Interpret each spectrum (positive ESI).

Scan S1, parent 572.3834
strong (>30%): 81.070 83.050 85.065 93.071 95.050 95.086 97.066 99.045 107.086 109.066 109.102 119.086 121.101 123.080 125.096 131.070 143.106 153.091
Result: Low-mass fragments fit 131.070 C6H11O3+, 125.096 C8H13O+, 123.080 C8H11O+, 121.101 C9H13+, 119.086 C9H11+, 109.102 C8H13+, 107.086 C8H11+, 95.086 C7H11+, 95.050 C6H7O+, 85.065 C5H9O+, 81.070 C6H9+. RT 4.3 min.

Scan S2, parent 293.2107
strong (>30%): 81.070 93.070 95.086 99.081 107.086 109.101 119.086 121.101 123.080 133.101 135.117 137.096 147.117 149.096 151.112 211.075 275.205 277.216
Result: Low-mass fragments fit 151.112 C10H15O+, 149.096 C10H13O+, 147.117 C11H15+, 137.096 C9H13O+, 135.117 C10H15+, 133.101 C10H13+, 123.080 C8H11O+, 121.101 C9H13+, 119.086 C9H11+, 109.101 C8H13+, 107.086 C8H11+, 99.081 C6H11O+, 95.086 C7H11+, 93.070 C7H9+, 81.070 C6H9+. RT 4.3 min.

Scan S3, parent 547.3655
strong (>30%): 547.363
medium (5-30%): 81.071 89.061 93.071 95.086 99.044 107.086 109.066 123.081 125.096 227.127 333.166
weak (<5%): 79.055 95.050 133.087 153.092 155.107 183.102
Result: Low-mass fragments fit 155.107 C9H15O2+, 153.092 C9H13O2+, 133.087 C6H13O3+, 123.081 C8H11O+, 109.066 C7H9O+, 107.086 C8H11+, 99.044 C5H7O2+, 95.086 C7H11+, 95.050 C6H7O+, 93.071 C7H9+, 89.061 C4H9O2+. Possible markers: 133.087 (polyethylene glycol unit), 89.061 (polyethylene glycol unit). RT 4.3 min.

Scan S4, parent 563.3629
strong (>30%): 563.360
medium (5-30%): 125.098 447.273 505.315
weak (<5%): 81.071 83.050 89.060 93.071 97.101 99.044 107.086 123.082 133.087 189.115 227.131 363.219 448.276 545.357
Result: Low-mass fragments fit 107.086 C8H11+, 99.044 C5H7O2+, 97.101 C7H13+, 89.060 C4H9O2+. Possible markers: 89.060 (polyethylene glycol unit). RT 4.3 min.

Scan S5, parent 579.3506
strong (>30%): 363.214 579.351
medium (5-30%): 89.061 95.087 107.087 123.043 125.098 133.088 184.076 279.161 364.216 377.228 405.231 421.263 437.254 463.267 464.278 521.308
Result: Ion formula probably C32H51O9+. This scan alone may not settle the call. RT 4.3 min.

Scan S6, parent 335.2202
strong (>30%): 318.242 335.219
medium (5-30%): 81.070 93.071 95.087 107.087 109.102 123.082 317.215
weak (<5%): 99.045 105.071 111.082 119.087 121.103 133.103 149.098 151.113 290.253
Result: Low-mass fragments fit 81.070 C6H9+. RT 4.3 min.

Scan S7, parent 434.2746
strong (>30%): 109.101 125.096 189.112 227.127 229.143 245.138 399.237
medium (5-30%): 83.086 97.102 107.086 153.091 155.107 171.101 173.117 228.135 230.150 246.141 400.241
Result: Ion C21H40NO8+, likely [M+NH4]+ of C21H36O8; structure open. RT 4.3 min.
Annotated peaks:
399.237: C21H35O7+ loss of H2O + NH3
245.138: C12H21O5+
229.143: C12H21O4+
227.127: C12H19O4+
189.112: C9H17O4+
173.117: C9H17O3+
171.101: C9H15O3+
155.107: C9H15O2+
153.091: C9H13O2+
125.096: C8H13O+
109.101: C8H13+
107.086: C8H11+
97.102: C7H13+
83.086: C6H11+

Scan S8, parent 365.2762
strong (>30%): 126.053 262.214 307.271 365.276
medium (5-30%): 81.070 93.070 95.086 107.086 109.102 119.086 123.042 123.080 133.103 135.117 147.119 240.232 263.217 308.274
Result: Low-mass fragments fit 135.117 C10H15+, 119.086 C9H11+, 109.102 C8H13+, 107.086 C8H11+, 95.086 C7H11+, 93.070 C7H9+, 81.070 C6H9+. RT 4.4 min.

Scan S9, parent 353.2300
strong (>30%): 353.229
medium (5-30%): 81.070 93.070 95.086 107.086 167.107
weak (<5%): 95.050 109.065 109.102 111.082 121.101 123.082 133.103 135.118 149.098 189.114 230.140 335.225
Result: Low-mass fragments fit 121.101 C9H13+, 109.102 C8H13+, 109.065 C7H9O+, 107.086 C8H11+, 95.086 C7H11+, 93.070 C7H9+, 81.070 C6H9+. RT 4.4 min.

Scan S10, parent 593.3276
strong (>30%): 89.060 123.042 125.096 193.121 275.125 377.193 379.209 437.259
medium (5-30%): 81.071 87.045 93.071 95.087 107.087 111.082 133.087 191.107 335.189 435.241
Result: Low-mass fragments fit 125.096 C8H13O+, 89.060 C4H9O2+. Possible markers: 89.060 (polyethylene glycol unit). RT 4.4 min.

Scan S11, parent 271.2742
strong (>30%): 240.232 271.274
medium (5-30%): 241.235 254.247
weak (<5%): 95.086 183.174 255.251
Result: [M+H]+ of C16H34N2O; a weak lead is N-[3-(methylamino)propyl]dodecanamide, CCCCCCCCCCCC(=O)NCCCNC or something close to it. RT 4.4 min.
Annotated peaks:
271.274: precursor
254.247: C16H32NO+ loss of NH3
240.232: C15H30NO+ loss of CH5N
Ranked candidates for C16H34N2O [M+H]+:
N-[3-(methylamino)propyl]dodecanamide, CCCCCCCCCCCC(=O)NCCCNC: 0.66
none of these: 0.34

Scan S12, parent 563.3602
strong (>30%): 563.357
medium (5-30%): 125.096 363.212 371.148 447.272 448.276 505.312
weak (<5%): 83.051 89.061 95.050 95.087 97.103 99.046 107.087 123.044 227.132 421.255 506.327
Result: Ion formula probably C32H51O8+. This scan alone may not settle the call. RT 4.4 min.

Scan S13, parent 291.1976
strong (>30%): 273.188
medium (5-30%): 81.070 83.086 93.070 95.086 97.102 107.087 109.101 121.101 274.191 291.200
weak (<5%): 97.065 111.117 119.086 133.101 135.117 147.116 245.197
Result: Mass differences fit H2O to 273.188. Low-mass fragments fit 121.101 C9H13+, 109.101 C8H13+, 97.102 C7H13+, 95.086 C7H11+, 93.070 C7H9+, 83.086 C6H11+, 81.070 C6H9+. Tentative formulas, best first: C15H31O3S+ (81% of fragment height). RT 4.4 min.

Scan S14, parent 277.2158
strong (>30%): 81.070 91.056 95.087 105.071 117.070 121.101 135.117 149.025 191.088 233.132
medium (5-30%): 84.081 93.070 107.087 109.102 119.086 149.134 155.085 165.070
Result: Low-mass fragments fit 135.117 C10H15+, 121.101 C9H13+, 119.086 C9H11+, 117.070 C9H9+, 109.102 C8H13+, 93.070 C7H9+, 84.081 C5H10N+, 81.070 C6H9+. Possible markers: 84.081 (lysine or pipecolate immonium). RT 4.4 min.

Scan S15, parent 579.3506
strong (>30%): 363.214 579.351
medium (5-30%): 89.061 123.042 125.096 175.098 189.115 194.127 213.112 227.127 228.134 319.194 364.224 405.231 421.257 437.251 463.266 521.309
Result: Ion formula probably C32H51O9+. This scan alone may not settle the call. RT 4.4 min.

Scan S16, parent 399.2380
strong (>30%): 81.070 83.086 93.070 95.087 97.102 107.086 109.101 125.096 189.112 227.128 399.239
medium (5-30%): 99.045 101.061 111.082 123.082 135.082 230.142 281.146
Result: Ion C21H35O7+, likely [M+H]+ of C21H34O7; structure open. RT 4.4 min.
Annotated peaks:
399.239: precursor
227.128: C12H19O4+
189.112: C9H17O4+
125.096: C8H13O+
123.082: C8H11O+
109.101: C8H13+
107.086: C8H11+
97.102: C7H13+
93.070: C7H9+
83.086: C6H11+
81.070: C6H9+

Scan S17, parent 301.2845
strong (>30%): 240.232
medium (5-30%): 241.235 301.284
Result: Likely lauramidopropyl dimethylamine oxide, CCCCCCCCCCCC(=O)NCCC[N+](C)(C)[O-] or a close isomer (C17H36N2O2, [M+H]+). Class: Fatty Acyls. RT 4.4 min.
Annotated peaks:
301.284: precursor
240.232: C15H30NO+ loss of C2H7NO
Ranked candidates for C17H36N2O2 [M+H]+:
lauramidopropyl dimethylamine oxide, CCCCCCCCCCCC(=O)NCCC[N+](C)(C)[O-]: 0.76
none of these: 0.24

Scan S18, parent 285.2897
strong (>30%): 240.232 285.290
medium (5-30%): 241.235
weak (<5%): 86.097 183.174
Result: Likely N-[3-(Dimethylamino)propyl]dodecanamide, CCCCCCCCCCCC(=O)NCCCN(C)C or a close isomer (C17H36N2O, [M+H]+). Class: Fatty Acyls. RT 4.4 min.
Annotated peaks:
285.290: precursor
240.232: C15H30NO+ loss of C2H7N
Ranked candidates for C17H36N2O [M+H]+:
N-[3-(Dimethylamino)propyl]dodecanamide, CCCCCCCCCCCC(=O)NCCCN(C)C: 0.90
none of these: 0.10

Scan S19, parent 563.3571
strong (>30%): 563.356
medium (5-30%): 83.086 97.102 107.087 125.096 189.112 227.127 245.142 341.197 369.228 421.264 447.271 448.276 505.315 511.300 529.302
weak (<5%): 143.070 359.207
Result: Ion formula probably C32H51O8+. This scan alone may not settle the call. RT 4.5 min.

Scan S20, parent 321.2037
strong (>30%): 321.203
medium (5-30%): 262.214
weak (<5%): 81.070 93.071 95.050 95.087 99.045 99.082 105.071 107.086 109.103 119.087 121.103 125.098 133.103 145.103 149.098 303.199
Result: Ion formula probably C17H30NaO4+. Another ion of the same compound would help confirm this. RT 4.5 min.

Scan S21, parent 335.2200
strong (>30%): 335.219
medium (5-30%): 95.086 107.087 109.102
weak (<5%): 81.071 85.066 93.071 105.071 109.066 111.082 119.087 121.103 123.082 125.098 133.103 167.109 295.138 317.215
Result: Low-mass fragments fit 109.102 C8H13+, 95.086 C7H11+, 81.071 C6H9+. RT 4.5 min.

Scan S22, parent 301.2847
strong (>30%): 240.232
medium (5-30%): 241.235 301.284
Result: Likely lauramidopropyl dimethylamine oxide, CCCCCCCCCCCC(=O)NCCC[N+](C)(C)[O-] or a close isomer (C17H36N2O2, [M+H]+). Class: Fatty Acyls. RT 4.5 min.
Annotated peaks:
301.284: precursor
240.232: C15H30NO+ loss of C2H7NO
Ranked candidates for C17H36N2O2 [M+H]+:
lauramidopropyl dimethylamine oxide, CCCCCCCCCCCC(=O)NCCC[N+](C)(C)[O-]: 0.76
none of these: 0.24

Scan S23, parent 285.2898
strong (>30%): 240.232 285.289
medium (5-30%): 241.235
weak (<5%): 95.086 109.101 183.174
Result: Likely N-[3-(Dimethylamino)propyl]dodecanamide, CCCCCCCCCCCC(=O)NCCCN(C)C or a close isomer (C17H36N2O, [M+H]+). Class: Fatty Acyls. RT 4.5 min.
Annotated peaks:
285.289: precursor
240.232: C15H30NO+ loss of C2H7N
Ranked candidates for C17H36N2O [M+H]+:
N-[3-(Dimethylamino)propyl]dodecanamide, CCCCCCCCCCCC(=O)NCCCN(C)C: 0.90
none of these: 0.10

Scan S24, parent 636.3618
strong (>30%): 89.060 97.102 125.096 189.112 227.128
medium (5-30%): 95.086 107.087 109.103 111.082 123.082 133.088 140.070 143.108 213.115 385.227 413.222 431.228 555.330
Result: Ion formula probably C30H54NO13+. RT 4.6 min.
Annotated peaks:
431.228: C21H35O9+
227.128: C12H19O4+
213.115: C14H15NO+•
189.112: C9H17O4+
125.096: C8H13O+
97.102: C7H13+
95.086: C7H11+
89.060: C4H9O2+

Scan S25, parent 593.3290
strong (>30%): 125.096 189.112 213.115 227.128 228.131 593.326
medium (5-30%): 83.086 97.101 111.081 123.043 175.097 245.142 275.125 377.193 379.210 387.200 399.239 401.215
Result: Low-mass fragments fit 125.096 C8H13O+, 111.081 C7H11O+, 97.101 C7H13+, 83.086 C6H11+. RT 4.6 min.

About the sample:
Listed for the study as a whole: Homo sapiens, environmental samples
MS platform: Orbitrap (Q-Exactive)
Preparation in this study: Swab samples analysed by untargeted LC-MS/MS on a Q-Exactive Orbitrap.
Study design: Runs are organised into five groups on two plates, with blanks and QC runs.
Material: swab
